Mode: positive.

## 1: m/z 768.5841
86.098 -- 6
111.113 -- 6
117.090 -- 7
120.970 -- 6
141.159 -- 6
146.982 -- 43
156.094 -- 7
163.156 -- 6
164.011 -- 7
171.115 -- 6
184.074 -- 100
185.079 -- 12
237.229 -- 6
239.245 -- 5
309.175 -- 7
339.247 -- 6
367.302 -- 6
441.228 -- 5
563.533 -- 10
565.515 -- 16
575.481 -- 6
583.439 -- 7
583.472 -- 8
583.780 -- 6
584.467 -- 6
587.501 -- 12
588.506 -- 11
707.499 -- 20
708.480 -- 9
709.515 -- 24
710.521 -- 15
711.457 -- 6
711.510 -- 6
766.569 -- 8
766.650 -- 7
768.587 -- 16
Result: Best ion formula, uncertain: C42H84NNaO7P+. A better scan would help confirm this. Confidence 0.67. Observed at 370 s.
Fragment ions: 768.587: precursor; 709.515: C39H75NaO7P+ (C3H9N lost); 587.501: C36H68NaO4+; 575.481: C33H68O5P+; 565.515: C34H70NaO4+; 146.982: C2H5NaO4P+

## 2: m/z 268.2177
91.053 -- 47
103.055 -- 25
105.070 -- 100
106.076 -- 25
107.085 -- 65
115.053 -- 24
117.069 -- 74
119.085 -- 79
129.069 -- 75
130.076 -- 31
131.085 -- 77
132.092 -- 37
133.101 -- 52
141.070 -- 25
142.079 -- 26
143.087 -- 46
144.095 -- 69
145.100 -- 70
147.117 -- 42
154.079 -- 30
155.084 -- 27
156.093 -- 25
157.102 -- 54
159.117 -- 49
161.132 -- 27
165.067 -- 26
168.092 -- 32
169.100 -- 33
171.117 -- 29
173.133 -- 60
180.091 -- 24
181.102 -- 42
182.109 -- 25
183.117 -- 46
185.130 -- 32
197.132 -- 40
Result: Not annotated. Observed at 466 s.

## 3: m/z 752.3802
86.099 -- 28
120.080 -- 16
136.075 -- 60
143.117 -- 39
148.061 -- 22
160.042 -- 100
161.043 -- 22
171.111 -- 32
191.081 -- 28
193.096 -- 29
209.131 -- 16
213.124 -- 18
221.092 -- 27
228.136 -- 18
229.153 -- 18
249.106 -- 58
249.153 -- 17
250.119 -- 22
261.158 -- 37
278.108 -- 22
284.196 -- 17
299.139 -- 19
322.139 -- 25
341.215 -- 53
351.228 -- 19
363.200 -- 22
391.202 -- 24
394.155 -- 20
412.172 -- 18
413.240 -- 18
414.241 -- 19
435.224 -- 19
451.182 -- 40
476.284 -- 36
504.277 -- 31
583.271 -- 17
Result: By mass alone: 120.080 C8H10N+. Often a marker: 120.080 (phenylalanine immonium); isomers are possible. Observed at 120 s.

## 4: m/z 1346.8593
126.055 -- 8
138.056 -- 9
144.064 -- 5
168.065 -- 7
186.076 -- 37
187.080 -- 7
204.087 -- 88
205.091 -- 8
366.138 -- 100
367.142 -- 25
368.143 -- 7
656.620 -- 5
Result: By mass alone: 168.065 C8H10NO3+, 126.055 C6H8NO2+. Observed at 318 s.

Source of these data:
Organism: Mus musculus
Acquired on: impact
Sample: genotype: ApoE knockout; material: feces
Data set: ApoE-Knockout Mice Hypoxia Antibiotics
